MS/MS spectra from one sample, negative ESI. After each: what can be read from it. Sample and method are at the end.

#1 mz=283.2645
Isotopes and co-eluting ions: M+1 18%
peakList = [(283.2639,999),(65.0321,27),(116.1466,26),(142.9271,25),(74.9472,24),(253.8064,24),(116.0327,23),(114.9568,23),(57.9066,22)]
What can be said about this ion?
Ion formula probably C18H35O2-. RT = 2.2 min Collision energy 35.

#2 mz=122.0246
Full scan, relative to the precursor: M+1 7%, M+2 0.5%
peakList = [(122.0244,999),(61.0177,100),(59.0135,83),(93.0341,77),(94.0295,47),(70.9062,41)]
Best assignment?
Ion formula probably C6H4NO2-. RT = 2.2 min Collision energy 35.

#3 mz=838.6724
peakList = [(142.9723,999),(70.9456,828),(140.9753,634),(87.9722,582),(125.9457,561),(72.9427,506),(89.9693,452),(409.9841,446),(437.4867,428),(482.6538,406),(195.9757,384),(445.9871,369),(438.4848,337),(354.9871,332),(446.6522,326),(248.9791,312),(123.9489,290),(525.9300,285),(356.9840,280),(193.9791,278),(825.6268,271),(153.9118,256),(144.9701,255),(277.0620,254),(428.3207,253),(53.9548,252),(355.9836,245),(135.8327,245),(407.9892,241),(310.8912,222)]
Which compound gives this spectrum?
Likely multiply charged ion. This ion alone may not settle the call. Estimated probability 0.90. The spectrum may be mixed. RT = 2.2 min Collision energy 35.

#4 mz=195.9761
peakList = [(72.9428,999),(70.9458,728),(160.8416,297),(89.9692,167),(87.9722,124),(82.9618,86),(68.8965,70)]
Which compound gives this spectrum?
Likely inorganic or metal-containing ion. Estimated probability 0.80. RT = 2.2 min Collision energy 35.

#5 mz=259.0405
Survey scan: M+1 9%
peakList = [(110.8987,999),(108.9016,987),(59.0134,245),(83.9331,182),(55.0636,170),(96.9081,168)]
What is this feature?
Likely inorganic or metal-containing ion. A better scan would help confirm this. Estimated probability 0.78. RT = 2.2 min Collision energy 35.

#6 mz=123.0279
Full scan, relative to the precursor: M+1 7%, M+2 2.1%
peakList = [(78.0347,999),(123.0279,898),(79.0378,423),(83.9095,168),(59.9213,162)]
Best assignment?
Ion C6H4NO2-, likely [M-H]- of C6H5NO2; structure open. The selected precursor is its M+1 isotope peak. Estimated probability 0.83. RT = 2.3 min Collision energy 35.

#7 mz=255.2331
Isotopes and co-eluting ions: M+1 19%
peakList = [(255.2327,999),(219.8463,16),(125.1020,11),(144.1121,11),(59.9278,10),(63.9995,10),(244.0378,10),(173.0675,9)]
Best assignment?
Ion formula probably C16H31O2-. RT = 2.2 min Collision energy 35.

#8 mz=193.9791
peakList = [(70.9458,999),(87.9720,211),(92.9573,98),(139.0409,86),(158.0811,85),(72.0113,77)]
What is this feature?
Likely inorganic or metal-containing ion. Estimated probability 0.65. RT = 2.2 min Collision energy 35.

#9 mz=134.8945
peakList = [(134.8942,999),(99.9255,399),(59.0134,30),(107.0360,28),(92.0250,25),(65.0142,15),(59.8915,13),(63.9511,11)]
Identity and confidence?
Not annotated. RT = 2.2 min Collision energy 35.

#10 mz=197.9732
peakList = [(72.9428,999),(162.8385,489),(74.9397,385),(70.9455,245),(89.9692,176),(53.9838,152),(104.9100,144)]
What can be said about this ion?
Likely inorganic or metal-containing ion. Estimated probability 0.80. RT = 2.2 min Collision energy 35.

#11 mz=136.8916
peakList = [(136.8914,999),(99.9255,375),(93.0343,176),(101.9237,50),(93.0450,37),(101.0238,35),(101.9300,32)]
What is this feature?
Likely inorganic or metal-containing ion. A better scan would help confirm this. Estimated probability 0.78. RT = 2.3 min Collision energy 35.

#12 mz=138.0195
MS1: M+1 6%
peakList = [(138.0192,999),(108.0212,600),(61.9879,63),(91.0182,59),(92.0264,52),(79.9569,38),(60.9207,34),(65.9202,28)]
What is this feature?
Composition C6H4NO3-; not identified further. RT = 2.3 min Collision energy 35.

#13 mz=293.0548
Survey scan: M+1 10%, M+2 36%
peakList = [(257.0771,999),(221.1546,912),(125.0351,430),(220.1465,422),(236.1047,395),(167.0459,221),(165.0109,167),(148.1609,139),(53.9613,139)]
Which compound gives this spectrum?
Tentatively 5-Methyluridine, Cc1cn(C2OC(CO)C(O)C2O)c(=O)[nH]c1=O or a related isomer (C10H14N2O6, [M+Cl]-). RT = 2.2 min Collision energy 35.

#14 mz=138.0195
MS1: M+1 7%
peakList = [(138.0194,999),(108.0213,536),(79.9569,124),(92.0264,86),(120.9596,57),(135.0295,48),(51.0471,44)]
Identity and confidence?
Composition C6H4NO3-; not identified further. RT = 2.2 min Collision energy 35.

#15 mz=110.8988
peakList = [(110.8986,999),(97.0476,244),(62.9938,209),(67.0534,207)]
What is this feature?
Likely inorganic or metal-containing ion. A better scan would help confirm this. Estimated probability 0.77. RT = 2.2 min Collision energy 35.

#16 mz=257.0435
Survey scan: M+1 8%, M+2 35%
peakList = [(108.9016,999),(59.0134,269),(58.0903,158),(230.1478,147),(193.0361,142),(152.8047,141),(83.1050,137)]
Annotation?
Likely inorganic or metal-containing ion. A better scan would help confirm this. Estimated probability 0.78. RT = 2.2 min Collision energy 35.

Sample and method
Species: Vibrio cholerae
Acquired on: Thermo Fusion Orbitrap
Method: hilic neg
Strain: N16961 background
Material: bacterial cells
This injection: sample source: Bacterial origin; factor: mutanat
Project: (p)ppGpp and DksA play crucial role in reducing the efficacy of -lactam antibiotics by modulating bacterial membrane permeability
